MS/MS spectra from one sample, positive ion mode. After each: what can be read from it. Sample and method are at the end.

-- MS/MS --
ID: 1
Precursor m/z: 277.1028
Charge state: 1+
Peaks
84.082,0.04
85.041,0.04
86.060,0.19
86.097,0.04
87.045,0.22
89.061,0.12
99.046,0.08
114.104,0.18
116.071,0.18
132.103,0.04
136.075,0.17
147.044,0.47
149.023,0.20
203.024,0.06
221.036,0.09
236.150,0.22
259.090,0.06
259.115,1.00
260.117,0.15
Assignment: Low-mass fragments fit 116.071 C5H10NO2+, 87.045 C4H7O2+, 86.060 C4H8NO+. Retention 46 s.

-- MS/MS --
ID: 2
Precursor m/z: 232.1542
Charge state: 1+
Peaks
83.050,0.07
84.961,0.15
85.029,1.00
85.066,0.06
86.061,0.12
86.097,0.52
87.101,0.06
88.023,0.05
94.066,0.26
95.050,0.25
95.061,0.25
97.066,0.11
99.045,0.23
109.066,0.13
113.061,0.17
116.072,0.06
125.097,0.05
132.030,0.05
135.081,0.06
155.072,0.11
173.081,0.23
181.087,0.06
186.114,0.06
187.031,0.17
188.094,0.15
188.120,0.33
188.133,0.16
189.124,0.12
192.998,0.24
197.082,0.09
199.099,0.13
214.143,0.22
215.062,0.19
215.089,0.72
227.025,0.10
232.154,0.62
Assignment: Ion formula probably C11H22NO4+. Retention 47 s.

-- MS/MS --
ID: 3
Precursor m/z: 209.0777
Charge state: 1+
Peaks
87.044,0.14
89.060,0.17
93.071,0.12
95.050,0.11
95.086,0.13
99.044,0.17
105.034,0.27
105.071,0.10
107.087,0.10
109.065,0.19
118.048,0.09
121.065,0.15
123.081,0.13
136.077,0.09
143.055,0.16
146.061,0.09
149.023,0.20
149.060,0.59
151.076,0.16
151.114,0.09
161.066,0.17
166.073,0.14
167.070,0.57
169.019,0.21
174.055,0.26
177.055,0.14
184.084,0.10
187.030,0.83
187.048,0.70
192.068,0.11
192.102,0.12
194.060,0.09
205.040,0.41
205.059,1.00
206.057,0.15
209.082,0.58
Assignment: Neutral losses: HNCO to 166.073. Low-mass fragments fit 123.081 C8H11O+, 109.065 C7H9O+, 99.044 C5H7O2+, 95.086 C7H11+, 89.060 C4H9O2+, 87.044 C4H7O2+. Possible markers: 89.060 (polyethylene glycol unit). Retention 48 s.

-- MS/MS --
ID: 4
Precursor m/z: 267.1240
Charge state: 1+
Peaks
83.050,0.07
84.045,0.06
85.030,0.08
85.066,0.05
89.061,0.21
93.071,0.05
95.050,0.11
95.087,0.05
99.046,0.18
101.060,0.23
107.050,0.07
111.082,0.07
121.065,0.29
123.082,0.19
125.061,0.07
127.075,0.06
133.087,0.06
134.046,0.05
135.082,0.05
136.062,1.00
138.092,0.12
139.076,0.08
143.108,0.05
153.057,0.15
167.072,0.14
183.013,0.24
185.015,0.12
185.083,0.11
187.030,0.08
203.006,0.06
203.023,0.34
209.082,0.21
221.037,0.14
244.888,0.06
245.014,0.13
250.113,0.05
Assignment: Low-mass fragments fit 138.092 C8H12NO+, 101.060 C5H9O2+. Retention 48 s.

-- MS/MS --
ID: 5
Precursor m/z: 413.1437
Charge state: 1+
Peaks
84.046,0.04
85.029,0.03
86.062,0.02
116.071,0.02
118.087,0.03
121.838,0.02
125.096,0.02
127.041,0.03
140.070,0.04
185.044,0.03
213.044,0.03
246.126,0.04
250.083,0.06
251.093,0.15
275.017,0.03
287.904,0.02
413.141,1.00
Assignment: Ion formula probably C17H26NaO10+. A better scan would help confirm this. Retention 49 s.

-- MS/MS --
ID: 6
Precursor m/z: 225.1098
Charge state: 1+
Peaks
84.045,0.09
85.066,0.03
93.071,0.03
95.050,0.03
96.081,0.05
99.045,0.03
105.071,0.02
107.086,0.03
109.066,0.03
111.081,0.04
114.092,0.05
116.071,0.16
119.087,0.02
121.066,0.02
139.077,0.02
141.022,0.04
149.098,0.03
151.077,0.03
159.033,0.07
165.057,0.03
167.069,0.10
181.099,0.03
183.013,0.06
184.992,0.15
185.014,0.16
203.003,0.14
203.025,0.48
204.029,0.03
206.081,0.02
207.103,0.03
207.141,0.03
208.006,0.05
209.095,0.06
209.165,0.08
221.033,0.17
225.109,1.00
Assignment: Ion C10H18NaO4+, likely [M+Na]+ of C10H18O4; structure open. Much of the strong signal is not assigned to this ion. Retention 49 s.

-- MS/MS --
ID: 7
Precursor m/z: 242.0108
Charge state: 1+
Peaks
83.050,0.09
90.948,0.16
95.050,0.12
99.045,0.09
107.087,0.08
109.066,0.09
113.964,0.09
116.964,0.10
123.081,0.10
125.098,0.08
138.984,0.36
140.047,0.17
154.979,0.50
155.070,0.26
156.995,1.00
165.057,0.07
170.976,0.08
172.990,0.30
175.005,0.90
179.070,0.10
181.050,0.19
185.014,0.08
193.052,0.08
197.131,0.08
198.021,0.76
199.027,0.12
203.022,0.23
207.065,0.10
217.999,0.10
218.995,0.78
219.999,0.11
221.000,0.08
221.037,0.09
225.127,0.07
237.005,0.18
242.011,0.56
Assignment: Likely iron adduct ion: FeC8H12NO4+. (p = 0.91). Retention 53 s.

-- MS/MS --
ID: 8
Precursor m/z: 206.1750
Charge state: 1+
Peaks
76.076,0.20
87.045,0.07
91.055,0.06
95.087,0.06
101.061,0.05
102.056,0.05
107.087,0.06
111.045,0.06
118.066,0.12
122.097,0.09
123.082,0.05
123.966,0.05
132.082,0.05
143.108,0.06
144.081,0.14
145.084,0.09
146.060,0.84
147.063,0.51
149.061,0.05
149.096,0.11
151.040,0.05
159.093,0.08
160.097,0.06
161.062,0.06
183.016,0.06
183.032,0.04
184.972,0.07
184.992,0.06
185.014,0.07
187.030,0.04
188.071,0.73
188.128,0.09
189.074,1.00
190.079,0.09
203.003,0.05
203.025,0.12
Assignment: Ion formula probably C10H24NO3+. A better scan would help confirm this. Much of the strong signal is not assigned to this ion. Retention 54 s.

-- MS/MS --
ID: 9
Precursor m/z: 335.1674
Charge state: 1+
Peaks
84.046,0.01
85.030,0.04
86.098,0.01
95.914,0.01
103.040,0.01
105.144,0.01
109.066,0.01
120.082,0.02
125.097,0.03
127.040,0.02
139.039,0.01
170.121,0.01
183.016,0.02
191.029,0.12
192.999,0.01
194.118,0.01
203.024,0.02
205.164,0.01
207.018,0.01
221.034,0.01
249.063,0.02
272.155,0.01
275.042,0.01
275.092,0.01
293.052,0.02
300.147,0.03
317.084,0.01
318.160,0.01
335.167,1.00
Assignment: Low-mass fragments fit 139.039 C7H7O3+, 127.040 C6H7O3+, 125.097 C8H13O+, 120.082 C8H10N+. Retention 55 s.

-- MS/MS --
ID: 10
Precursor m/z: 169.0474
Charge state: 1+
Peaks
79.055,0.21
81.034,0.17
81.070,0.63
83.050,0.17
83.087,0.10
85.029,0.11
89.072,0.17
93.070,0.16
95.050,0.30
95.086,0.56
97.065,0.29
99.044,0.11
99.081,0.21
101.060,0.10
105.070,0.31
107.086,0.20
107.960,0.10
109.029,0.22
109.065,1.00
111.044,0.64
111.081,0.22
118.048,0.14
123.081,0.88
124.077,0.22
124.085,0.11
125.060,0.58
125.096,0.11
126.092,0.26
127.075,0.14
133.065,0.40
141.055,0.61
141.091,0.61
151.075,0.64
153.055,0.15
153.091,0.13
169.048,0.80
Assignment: Ion formula probably C6H10NaO4+. A better scan would help confirm this. Much of the strong signal is not assigned to this ion. Retention 55 s.

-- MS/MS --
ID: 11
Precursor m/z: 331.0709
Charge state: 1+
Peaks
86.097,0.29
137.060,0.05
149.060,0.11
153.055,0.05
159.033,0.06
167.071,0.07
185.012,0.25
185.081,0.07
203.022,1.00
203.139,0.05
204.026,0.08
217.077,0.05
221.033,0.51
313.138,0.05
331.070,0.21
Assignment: Neutral losses: C6H10O4 to 185.012. Low-mass fragments fit 86.097 C5H12N+. Possible markers: 86.097 (leucine or isoleucine immonium). Ranked ion formulas (unconfirmed): C11H15N4O6S+ (80% of fragment height). Retention 55 s.

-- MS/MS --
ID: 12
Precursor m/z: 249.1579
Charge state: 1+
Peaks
83.050,0.04
95.050,0.04
99.045,0.04
107.086,0.08 "C8H11+"
109.066,0.04
116.967,0.05
121.968,0.04
125.097,0.14 "C8H13O+"
136.073,0.71 "C6H11NNaO+"
137.077,0.07
143.107,0.08 "C8H15O2+"
146.979,0.04
160.078,0.04
165.005,0.05
181.000,0.05
182.020,0.06
183.013,0.54
184.018,0.04
197.120,0.04
203.023,0.07
203.120,0.04
206.018,0.04
221.036,0.04
227.025,0.03
249.157,1.00 "precursor"
Assignment: Ion formula probably C12H22N2NaO2+. This ion alone may not settle the call. (p = 0.90). Retention 56 s.

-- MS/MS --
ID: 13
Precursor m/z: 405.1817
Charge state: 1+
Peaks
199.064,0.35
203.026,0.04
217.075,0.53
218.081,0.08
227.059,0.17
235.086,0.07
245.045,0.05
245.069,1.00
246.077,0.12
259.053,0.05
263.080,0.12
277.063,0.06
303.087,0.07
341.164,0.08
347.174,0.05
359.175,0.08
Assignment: Ranked ion formulas (unconfirmed): C21H26FN2O5+ (90% of fragment height). If right, neutral C21H25FN2O5, [M+H]+. If C21H26FN2O5+: assigned ions: 277.063 C13H10FN2O4+, 245.045 C13H9O5+, 218.081 C12H12NO3+. Retention 59 s.

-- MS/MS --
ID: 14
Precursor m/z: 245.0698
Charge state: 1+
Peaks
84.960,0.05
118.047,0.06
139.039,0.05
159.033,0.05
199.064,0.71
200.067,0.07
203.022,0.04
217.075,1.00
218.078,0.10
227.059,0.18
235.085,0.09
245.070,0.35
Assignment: Likely metal adduct ion. (p = 0.85). Retention 60 s.

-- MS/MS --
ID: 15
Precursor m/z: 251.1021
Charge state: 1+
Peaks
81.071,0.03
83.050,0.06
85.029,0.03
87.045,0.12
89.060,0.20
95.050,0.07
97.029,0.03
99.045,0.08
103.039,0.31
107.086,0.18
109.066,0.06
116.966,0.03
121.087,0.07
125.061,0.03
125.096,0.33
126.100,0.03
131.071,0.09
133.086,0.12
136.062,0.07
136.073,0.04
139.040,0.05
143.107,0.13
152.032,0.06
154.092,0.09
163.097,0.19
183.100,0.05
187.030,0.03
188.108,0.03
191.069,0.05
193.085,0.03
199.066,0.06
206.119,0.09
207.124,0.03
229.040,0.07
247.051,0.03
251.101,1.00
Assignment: Ranked ion formulas (unconfirmed): C12H15N2O4+ (76% of fragment height). If right, neutral C12H14N2O4, [M+H]+. If C12H15N2O4+: fragment formulas: 193.085 C11H13O3+, 139.040 C7H7O3+, 131.071 C6H11O3+, 125.096 C8H13O+, 125.061 C7H9O2+, 109.066 C7H9O+, 107.086 C8H11+, 103.039 C4H7O3+, 99.045 C5H7O2+, 97.029 C5H5O2+, 95.050 C6H7O+, 89.060 C4H9O2+, 87.045 C4H7O2+, 85.029 C4H5O2+, 83.050 C5H7O+, 81.071 C6H9+. Retention 62 s.

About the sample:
Source given for the study: environmental samples
Instrument: Q-Exactive
Preparation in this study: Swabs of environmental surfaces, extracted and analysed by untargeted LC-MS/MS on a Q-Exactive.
Material: environmental swab
Setting: human habitat
Title: MS Human Habitat Group 2
Keywords: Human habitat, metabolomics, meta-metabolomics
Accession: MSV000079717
